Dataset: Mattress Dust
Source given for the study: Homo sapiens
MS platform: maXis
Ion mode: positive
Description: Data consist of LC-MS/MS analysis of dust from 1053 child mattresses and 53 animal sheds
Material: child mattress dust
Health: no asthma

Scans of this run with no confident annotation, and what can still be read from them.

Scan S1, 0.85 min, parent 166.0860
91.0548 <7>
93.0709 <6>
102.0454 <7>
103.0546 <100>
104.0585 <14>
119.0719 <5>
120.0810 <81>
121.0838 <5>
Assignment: Neutral losses: CH2O2 to 120.0810. Tentatively Phenylalanine, NC(Cc1ccccc1)C(=O)O (C9H11NO2, [M+H]+).
Candidates for C9H11NO2 [M+H]+, with the chance of each: Phenylalanine, NC(Cc1ccccc1)C(=O)O, p=0.67; none of these, p=0.33

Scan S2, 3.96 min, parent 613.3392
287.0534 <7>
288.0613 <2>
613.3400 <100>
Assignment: Tentatively HO-PEG13-OH, OCCOCCOCCOCCOCCOCCOCCOCCOCCOCCOCCOCCOCCO (C26H54O14, [M+Na]+). This ion alone may not settle the call.

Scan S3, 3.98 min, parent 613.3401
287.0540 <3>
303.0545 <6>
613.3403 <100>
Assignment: Tentatively HO-PEG13-OH, OCCOCCOCCOCCOCCOCCOCCOCCOCCOCCOCCOCCOCCO (C26H54O14, [M+Na]+). Likely class: Organooxygen compounds. This ion alone may not settle the call.

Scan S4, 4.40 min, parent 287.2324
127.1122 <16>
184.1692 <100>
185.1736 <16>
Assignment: [M+H]+ of C15H30N2O3, probably carboxymethyl-dimethyl-[3-(octanoylamino)propyl]azanium, CCCCCCCC(=O)NCCC[N+](C)(C)CC(=O)[O-].
Candidates for C15H30N2O3 [M+H]+, with the chance of each: carboxymethyl-dimethyl-[3-(octanoylamino)propyl]azanium, CCCCCCCC(=O)NCCC[N+](C)(C)CC(=O)[O-], p=0.82; none of these, p=0.18

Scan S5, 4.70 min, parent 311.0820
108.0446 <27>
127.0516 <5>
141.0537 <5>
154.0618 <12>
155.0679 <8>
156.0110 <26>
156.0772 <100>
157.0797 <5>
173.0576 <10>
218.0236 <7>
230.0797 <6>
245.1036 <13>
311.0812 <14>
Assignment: [M+H]+ of C12H14N4O4S, probably Sulfadimethoxine, COc1cc(NS(=O)(=O)c2ccc(N)cc2)nc(OC)n1. Likely class: Benzene and substituted derivatives.
Candidates for C12H14N4O4S [M+H]+, with the chance of each: Sulfadimethoxine, COc1cc(NS(=O)(=O)c2ccc(N)cc2)nc(OC)n1, p=0.78; sulphamoprine, COc1cc(OC)nc(NS(=O)(=O)c2ccc(N)cc2)n1, p=0.09; Sulfadoxine, COc1ncnc(NS(=O)(=O)c2ccc(N)cc2)c1OC, p=0.05; none of these, p=0.08

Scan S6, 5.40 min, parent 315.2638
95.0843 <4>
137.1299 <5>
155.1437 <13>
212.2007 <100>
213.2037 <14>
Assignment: Tentatively 2-[3-(decanoylamino)propyl-dimethylazaniumyl]acetate, CCCCCCCCCC(=O)NCCC[N+](C)(C)CC(=O)[O-] (C17H34N2O3, [M+H]+).
Candidates for C17H34N2O3 [M+H]+, with the chance of each: 2-[3-(decanoylamino)propyl-dimethylazaniumyl]acetate, CCCCCCCCCC(=O)NCCC[N+](C)(C)CC(=O)[O-], p=0.54; none of these, p=0.46

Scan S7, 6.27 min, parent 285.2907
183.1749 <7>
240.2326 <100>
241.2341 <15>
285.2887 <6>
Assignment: Neutral losses: C2H7N to 240.2326. Likely N-[3-(Dimethylamino)propyl]dodecanamide, CCCCCCCCCCCC(=O)NCCCN(C)C or a close isomer (C17H36N2O, [M+H]+). Likely class: Fatty Acyls.
Candidates for C17H36N2O [M+H]+, with the chance of each: N-[3-(Dimethylamino)propyl]dodecanamide, CCCCCCCCCCCC(=O)NCCCN(C)C, p=0.90; none of these, p=0.10

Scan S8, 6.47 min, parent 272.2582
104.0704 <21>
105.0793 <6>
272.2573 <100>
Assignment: Composition C16H34NO2+; not identified further.
Candidates for C16H33NO2 [M+H]+, with the chance of each: 2-(Dodecyldimethylammonio)acetate, CCCCCCCCCCCC[N+](C)(C)CC(=O)[O-], p=0.30; none of these, p=0.70

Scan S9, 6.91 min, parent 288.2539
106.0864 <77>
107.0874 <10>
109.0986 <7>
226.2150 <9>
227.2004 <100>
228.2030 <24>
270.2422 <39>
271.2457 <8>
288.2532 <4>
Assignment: Neutral losses: H2O to 270.2422. [M+H]+ of C16H33NO3; a weak lead is Lauryl diethanolamide, CCCCCCCCCCCC(=O)N(CCO)CCO or something close to it. Likely class: Fatty Acyls.
Candidates for C16H33NO3 [M+H]+, with the chance of each: Lauryl diethanolamide, CCCCCCCCCCCC(=O)N(CCO)CCO, p=0.68; none of these, p=0.32

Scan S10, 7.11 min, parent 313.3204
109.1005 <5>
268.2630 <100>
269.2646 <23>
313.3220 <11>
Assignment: Neutral losses: C2H7N to 268.2630. Likely N-[3-(dimethylamino)propyl]tetradecanamide, CCCCCCCCCCCCCC(=O)NCCCN(C)C or a close isomer (C19H40N2O, [M+H]+). Likely class: Fatty Acyls.
Candidates for C19H40N2O [M+H]+, with the chance of each: N-[3-(dimethylamino)propyl]tetradecanamide, CCCCCCCCCCCCCC(=O)NCCCN(C)C, p=0.81; none of these, p=0.19

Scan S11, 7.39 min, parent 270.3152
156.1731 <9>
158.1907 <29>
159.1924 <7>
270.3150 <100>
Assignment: [M]+ of C18H40N, probably Dimethyldioctylammonium, CCCCCCCC[N+](C)(C)CCCCCCCC. Likely class: Organonitrogen compounds.
Candidates for C18H40N [M]+, with the chance of each: Dimethyldioctylammonium, CCCCCCCC[N+](C)(C)CCCCCCCC, p=0.83; none of these, p=0.17

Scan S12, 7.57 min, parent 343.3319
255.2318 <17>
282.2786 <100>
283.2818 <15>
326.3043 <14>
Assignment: Neutral losses: NH3 to 326.3043. Ion C20H43N2O2+, likely [M+H]+ of C20H42N2O2; structure open.
Candidates for C20H42N2O2 [M+H]+, with the chance of each: N-[2-(2-hydroxyethylamino)ethyl]hexadecanamide, CCCCCCCCCCCCCCCC(=O)NCCNCCO, p=0.30; CCCCCCCCCCCCCCCC(=O)N(CCN)CCO (in silico), p=0.09; none of these, p=0.61

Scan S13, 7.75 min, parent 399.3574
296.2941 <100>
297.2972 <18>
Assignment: Likely pendecamaine, CCCCCCCCCCCCCCCC(=O)NCCC[N+](C)(C)CC(=O)[O-] or a close isomer (C23H46N2O3, [M+H]+). Likely class: Carboxylic acids and derivatives.
Candidates for C23H46N2O3 [M+H]+, with the chance of each: pendecamaine, CCCCCCCCCCCCCCCC(=O)NCCC[N+](C)(C)CC(=O)[O-], p=0.80; none of these, p=0.20

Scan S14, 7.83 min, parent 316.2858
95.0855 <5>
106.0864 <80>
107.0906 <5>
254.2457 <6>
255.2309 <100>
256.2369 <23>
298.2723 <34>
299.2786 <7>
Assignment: Likely N,N-bis(2-hydroxyethyl)tetradecanamide, CCCCCCCCCCCCCC(=O)N(CCO)CCO or a close isomer (C18H37NO3, [M+H]+). Likely class: Fatty Acyls.
Candidates for C18H37NO3 [M+H]+, with the chance of each: N,N-bis(2-hydroxyethyl)tetradecanamide, CCCCCCCCCCCCCC(=O)N(CCO)CCO, p=0.74; none of these, p=0.26

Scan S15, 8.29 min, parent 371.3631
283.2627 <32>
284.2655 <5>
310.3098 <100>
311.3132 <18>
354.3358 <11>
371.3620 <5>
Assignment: Neutral losses: NH3 to 354.3358. Ion C22H47N2O2+, likely [M+H]+ of C22H46N2O2; structure open.
Candidates for C22H46N2O2 [M+H]+, with the chance of each: N-[2-(2-hydroxyethylamino)ethyl]octadecanamide, CCCCCCCCCCCCCCCCCC(=O)NCCNCCO, p=0.30; N-(2-aminoethyl)-N-(2-hydroxyethyl)octadecanamide, CCCCCCCCCCCCCCCCCC(=O)N(CCN)CCO, p=0.03; none of these, p=0.67

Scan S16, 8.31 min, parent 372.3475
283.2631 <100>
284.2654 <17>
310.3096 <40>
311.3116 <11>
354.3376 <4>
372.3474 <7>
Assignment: Ion C22H46NO3+, likely [M+H]+ of C22H45NO3; structure open.
Candidates for C22H46NO3 [M]+, with the chance of each: 2-hexadecanoyloxyethyl-(2-hydroxyethyl)-dimethylazanium, CCCCCCCCCCCCCCCC(=O)OCC[N+](C)(C)CCO, p=0.11; none of these, p=0.89
